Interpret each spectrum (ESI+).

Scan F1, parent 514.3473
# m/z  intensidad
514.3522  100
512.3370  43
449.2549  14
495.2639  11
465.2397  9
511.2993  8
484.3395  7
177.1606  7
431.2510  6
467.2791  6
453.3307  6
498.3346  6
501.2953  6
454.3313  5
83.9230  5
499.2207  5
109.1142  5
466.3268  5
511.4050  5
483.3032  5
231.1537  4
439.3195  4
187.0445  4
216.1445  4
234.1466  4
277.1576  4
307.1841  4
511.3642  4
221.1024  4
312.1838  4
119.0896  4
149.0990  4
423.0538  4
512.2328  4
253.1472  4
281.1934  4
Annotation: Losses from the precursor: CH2O to 484.3395, CH5N to 483.3032. No formula scored well. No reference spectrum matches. Retention 6.2 min.

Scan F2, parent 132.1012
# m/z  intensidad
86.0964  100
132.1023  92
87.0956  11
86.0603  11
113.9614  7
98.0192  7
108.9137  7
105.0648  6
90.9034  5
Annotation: Losses from the precursor: CH2O2 to 86.0964, C2H6O to 86.0603. [M+H]+ of C6H13NO2; a weak lead is Leucine, CC(C)CC(N)C(=O)O or something close to it. Class: Carboxylic acids and derivatives. A better scan would help confirm this. Estimated probability 0.57. Retention 6.2 min.
Structure candidates for C6H13NO2 [M+H]+, most likely first: Leucine, CC(C)CC(N)C(=O)O 0.57 | Isoleucine, CCC(C)C(N)C(=O)O 0.06 | something else 0.37

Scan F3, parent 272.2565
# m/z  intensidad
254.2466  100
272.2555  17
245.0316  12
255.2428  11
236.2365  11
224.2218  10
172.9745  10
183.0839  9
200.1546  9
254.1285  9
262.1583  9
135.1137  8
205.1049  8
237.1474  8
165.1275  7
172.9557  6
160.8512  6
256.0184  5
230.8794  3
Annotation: Losses from the precursor: H2O to 254.2466, 2 H2O to 236.2365. Tentative composition C16H34NO2+. Estimated probability 0.79. Retention 6.2 min.

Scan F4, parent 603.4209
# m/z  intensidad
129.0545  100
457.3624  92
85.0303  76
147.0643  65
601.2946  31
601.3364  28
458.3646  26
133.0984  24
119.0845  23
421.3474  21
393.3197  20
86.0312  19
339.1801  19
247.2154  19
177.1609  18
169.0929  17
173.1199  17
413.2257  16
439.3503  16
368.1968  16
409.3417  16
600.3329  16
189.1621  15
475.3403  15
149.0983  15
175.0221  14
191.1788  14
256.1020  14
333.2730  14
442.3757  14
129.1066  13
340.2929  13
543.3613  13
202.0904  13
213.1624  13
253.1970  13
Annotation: Losses from the precursor: C6H10O4 to 457.3624. Tentative composition C36H59O7+. Estimated probability 0.60. Retention 6.2 min.
Structure candidates for C36H58O7 [M+H]+, most likely first: CC1CCC2(C(=O)O)CCC3(C)C(=CCC4C5(C)CCC(OC6OC(C)C(O)C(O)C6O)C(C)(C)C5CCC43C)C2C1C 0.14 | CC1OC(OC2CCC3(C)C(CCC4(C)C3CCC3C5C6OC(=O)C5(CCC6(C)C)CCC34C)C2(C)C)C(O)C(O)C1O 0.07 | CC1OC(OC2CCC3(C)C(CCC4(C)C3CC=C3C5CC(C)(C)CCC5(C(=O)O)CCC34C)C2(C)C)C(O)C(O)C1O 0.05 | something else 0.74

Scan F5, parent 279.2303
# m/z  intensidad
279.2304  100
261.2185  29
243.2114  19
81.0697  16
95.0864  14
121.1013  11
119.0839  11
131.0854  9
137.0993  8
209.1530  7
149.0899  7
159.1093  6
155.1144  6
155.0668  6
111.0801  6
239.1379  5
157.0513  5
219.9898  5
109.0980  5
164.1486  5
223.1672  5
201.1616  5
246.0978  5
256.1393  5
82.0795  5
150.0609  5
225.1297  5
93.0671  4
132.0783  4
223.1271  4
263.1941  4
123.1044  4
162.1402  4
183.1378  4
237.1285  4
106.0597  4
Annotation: Losses from the precursor: H2O to 261.2185, C4H8 to 223.1672. Composition C18H31O2+; not identified further. May be an in-source fragment. Retention 6.2 min.

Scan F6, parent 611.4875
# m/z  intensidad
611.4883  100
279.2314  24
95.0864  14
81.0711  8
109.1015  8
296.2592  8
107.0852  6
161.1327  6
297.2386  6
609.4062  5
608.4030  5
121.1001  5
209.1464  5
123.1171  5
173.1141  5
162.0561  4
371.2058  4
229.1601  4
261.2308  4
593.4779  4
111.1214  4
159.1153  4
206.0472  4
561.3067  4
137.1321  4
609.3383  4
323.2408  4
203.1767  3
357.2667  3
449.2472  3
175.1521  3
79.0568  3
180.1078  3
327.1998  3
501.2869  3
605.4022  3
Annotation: Losses from the precursor: H2O to 593.4779. Tentative composition C36H67O7+. This ion alone may not settle the call. Estimated probability 0.90. Retention 6.3 min.

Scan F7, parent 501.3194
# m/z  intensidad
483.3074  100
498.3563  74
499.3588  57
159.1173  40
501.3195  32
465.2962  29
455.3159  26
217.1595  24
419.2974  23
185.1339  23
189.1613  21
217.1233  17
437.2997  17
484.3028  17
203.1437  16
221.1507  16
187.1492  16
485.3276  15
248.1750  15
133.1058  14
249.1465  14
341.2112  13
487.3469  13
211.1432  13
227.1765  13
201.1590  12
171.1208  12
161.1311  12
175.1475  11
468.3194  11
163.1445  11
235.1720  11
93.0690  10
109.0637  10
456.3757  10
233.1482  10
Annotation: Losses from the precursor: H2O to 483.3074, 2 H2O to 465.2962, CH2O2 to 455.3159, CH2O2 + H2O to 437.2997. Tentative composition C30H45O6+. Estimated probability 0.85. Retention 6.4 min.

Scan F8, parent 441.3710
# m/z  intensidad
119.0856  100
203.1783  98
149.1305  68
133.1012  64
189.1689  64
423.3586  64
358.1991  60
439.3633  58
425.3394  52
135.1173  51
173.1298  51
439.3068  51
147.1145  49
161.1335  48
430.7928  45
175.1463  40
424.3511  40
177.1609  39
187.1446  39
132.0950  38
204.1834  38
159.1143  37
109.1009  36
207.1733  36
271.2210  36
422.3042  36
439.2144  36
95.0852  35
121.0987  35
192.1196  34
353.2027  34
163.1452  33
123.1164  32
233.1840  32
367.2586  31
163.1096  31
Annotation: Losses from the precursor: H2O to 423.3586. Composition C30H49O2+; not identified further. Retention 6.4 min.

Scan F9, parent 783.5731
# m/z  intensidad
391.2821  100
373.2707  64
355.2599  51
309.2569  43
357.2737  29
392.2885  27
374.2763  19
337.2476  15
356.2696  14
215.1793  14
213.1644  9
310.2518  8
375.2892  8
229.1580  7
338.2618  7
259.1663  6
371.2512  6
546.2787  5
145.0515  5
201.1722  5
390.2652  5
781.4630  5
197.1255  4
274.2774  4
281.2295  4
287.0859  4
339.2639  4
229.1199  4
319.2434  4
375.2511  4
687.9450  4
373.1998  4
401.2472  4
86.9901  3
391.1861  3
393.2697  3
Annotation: Tentative composition C48H79O8+. A better scan would help confirm this. Estimated probability 0.55. Retention 6.4 min.
Structure candidates for C48H78O8 [M+H]+, most likely first: CC(CCC(=O)O)C1CCC2C3C(O)CC4CC(OC(=O)CCC(C)C5CCC6C7C(O)CC8CC(O)CCC8(C)C7CC(O)C56C)CCC4(C)C3CCC12C 0.17 | CC(CCC(=O)OC1CCC2(C)C(C1)CC(O)C1C2CC(O)C2(C)C(C(C)CCC(=O)O)CCC12)C1CCC2C3CCC4CC(O)CCC4(C)C3CC(O)C12C 0.04 | CC(CCC(=O)OC1CCC2(C)C(C1)CC(O)C1C2CC(O)C2(C)C(C(C)CCC(=O)O)CCC12)C1CCC2C3C(O)CC4CC(O)CCC4(C)C3CCC12C 0.03 | something else 0.76

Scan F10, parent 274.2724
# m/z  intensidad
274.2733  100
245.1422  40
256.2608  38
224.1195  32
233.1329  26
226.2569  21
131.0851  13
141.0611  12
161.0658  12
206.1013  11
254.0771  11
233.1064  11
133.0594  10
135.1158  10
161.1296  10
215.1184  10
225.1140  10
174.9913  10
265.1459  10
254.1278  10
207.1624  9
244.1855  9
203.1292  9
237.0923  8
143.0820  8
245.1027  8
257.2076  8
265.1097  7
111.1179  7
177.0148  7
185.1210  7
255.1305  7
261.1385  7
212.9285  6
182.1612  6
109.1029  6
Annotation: Losses from the precursor: H2O to 256.2608. Composition C16H36NO2+; not identified further. A better scan would help confirm this. Much of the strong signal is not assigned to this ion. Retention 6.4 min.

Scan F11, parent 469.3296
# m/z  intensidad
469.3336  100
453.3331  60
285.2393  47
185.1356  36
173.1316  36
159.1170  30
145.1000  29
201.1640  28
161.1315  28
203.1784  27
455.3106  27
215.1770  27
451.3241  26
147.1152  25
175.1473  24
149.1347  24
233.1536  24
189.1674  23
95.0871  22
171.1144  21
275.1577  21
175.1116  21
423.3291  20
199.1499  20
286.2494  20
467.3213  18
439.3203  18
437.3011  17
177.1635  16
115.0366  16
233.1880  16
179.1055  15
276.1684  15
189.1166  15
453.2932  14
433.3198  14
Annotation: Losses from the precursor: CH2O to 439.3203, CH4O to 437.3011. Tentative composition C30H45O4+. Estimated probability 0.86. Retention 6.5 min.

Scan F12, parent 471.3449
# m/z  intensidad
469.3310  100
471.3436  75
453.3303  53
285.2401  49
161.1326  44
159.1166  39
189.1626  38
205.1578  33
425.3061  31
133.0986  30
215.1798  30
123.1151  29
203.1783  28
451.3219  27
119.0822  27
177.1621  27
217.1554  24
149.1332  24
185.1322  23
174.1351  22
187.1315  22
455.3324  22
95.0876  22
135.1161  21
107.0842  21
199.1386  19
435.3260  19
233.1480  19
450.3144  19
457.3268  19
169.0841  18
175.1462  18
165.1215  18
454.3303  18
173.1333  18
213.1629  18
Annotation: Losses from the precursor: H2O to 453.3303, 2 H2O to 435.3260, C2H6O to 425.3061. Composition C30H47O4+; not identified further. Estimated probability 0.94. Retention 6.5 min.

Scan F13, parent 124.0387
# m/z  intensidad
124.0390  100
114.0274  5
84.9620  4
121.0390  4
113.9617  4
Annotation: Tentative composition C6H6NO2+. Retention 6.5 min.

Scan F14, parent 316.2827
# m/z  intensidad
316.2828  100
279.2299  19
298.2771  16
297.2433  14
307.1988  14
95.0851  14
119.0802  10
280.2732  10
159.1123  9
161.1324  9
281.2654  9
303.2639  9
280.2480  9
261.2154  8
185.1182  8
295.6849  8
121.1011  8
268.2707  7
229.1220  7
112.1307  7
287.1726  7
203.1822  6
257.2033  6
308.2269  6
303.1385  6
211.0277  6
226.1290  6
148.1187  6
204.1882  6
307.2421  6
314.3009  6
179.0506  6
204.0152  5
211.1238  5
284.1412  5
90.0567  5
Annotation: Tentative composition C18H38NO3+. A better scan would help confirm this. Retention 6.5 min.

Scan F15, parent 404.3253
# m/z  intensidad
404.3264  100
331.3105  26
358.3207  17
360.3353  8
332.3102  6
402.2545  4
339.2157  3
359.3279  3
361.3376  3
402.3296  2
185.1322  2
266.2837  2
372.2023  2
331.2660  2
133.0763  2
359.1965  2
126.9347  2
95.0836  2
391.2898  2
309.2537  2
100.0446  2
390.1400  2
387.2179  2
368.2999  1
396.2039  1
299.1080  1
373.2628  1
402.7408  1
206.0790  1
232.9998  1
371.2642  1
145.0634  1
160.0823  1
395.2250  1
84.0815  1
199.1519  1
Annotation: Losses from the precursor: CO2 to 360.3353, CH2O2 to 358.3207. Likely formula C24H41N3O2 ([M+H]+, ion C24H42N3O2+). Class: Carboxylic acids and derivatives. A better scan would help confirm this. Estimated probability 0.90. Retention 6.5 min.
Structure candidates for C24H41N3O2 [M+H]+, most likely first: CCCCCCCCC=CCCCCCCCC1NC(C(=O)O)Cc2[nH]cnc21 (in silico) 0.18 | something else 0.82

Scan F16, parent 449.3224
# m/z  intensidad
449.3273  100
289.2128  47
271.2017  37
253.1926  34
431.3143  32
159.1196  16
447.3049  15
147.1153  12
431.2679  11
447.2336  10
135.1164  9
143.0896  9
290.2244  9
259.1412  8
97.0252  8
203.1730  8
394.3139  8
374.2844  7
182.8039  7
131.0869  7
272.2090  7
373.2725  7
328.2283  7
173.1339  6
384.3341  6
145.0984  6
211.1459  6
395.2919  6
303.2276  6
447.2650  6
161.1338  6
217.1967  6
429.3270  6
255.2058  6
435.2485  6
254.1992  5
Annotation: Losses from the precursor: H2O to 431.3143, 3 H2O to 395.2919. Tentative composition C27H45O5+. A better scan would help confirm this. Retention 6.5 min.

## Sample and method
Sample origin: Mus musculus
Mass spectrometer: maXis
Study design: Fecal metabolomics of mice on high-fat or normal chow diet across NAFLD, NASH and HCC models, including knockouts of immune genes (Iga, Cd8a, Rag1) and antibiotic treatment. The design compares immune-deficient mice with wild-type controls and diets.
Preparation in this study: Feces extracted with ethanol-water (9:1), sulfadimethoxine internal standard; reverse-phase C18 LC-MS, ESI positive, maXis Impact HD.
Run details: treatment: normal chow diet; time: 2 months; material: feces; antibiotics: none; strain: C57Bl/6; method: reverse phase C18, ESI positive, maXis Impact HD; extract: ethanol-water (9:1)
Study: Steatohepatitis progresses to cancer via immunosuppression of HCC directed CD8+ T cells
